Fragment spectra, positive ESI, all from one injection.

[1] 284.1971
70.0654  30 <C4H8N+>
109.1013  4 <C8H13+ (loss of C6H13N3O3)>
112.0870  4 <C5H10N3+ (loss of C9H16O3)>
113.0710  25 <C5H9N2O+ (loss of C9H17NO2)>
154.1227  17 <C9H16NO+ (loss of C5H10N2O2)>
172.1333  100 <C9H18NO2+ (loss of C5H8N2O)>
173.1367  10
225.1121  8
284.1972  10 <precursor>
Best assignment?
Ion formula probably C14H26N3O3+. RT = 160 s

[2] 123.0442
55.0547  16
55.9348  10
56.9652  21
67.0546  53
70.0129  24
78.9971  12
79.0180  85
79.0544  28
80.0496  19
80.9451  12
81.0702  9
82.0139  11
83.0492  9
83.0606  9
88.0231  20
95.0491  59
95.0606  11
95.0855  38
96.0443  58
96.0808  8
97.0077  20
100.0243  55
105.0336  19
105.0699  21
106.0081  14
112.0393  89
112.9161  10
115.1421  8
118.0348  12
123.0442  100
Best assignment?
Ion formula C7H7O2+; adduct and structure open. Possibly formed in the source. RT = 52 s

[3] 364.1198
70.0653  11 <C4H8N+>
72.0810  10 <C4H10N+>
74.0603  6 <C3H8NO+>
84.0444  6 <C4H6NO+>
84.0808  24 <C5H10N+>
101.0597  4 <C5H9O2+>
102.0550  7 <C4H8NO2+>
110.0713  4
111.0443  6 <C6H7O2+>
112.0506  100
112.0757  4 <C6H10NO+>
116.0707  13 <C5H10NO2+>
118.0864  10 <C5H12NO2+>
126.0552  5 <C6H8NO2+>
129.1024  7
130.0502  5 <C5H8NO3+>
130.0864  12 <C6H12NO2+>
134.0450  5 <C4H8NO4+>
143.0316  30 <C4H8NaO4+>
144.0654  4 <C6H10NO3+>
148.1123  7 <C10H14N+>
150.0913  7 <C9H12NO+>
152.0568  9
167.0704  6 <C9H11O3+ (loss of C3H12NNaO7)>
196.0972  5 <C10H14NO3+ (loss of C2H9NaO7)>
203.0531  5 <C6H12NaO6+ (loss of C6H11NO4)>
203.1024  5
204.0180  5
244.0791  13 <C8H15NNaO6+ (loss of C4H8O4)>
272.1240  13
281.1131  8
281.1495  10
311.1242  8
311.1610  4
348.1649  10
364.1212  22 <precursor>
What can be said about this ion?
Ion formula probably C12H23NNaO10+. This ion alone may not settle the call. RT = 18 s

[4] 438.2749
59.0496  7 <C3H7O+>
70.0444  3
81.0699  3
83.0859  5 <C6H11+>
91.8881  5
95.0856  5 <C7H11+>
97.0650  5 <C6H9O+>
101.0039  4
115.0755  4
121.1302  3
166.0859  4
180.8895  4
181.9525  3
190.1159  4
191.8647  4
195.7766  4
202.0908  4
209.1022  4
228.1323  5
243.1746  4
245.1383  6
246.1420  5
257.1281  23 <C15H17N2O2+ (loss of C11H19NO)>
272.7243  3
292.9268  4
313.1906  6 <C19H25N2O2+ (loss of C7H11NO)>
314.1986  100 <C19H26N2O2+•>
315.2020  23
354.2638  3
438.2729  18 <precursor>
Annotation?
Ion formula probably C26H36N3O3+. RT = 227 s
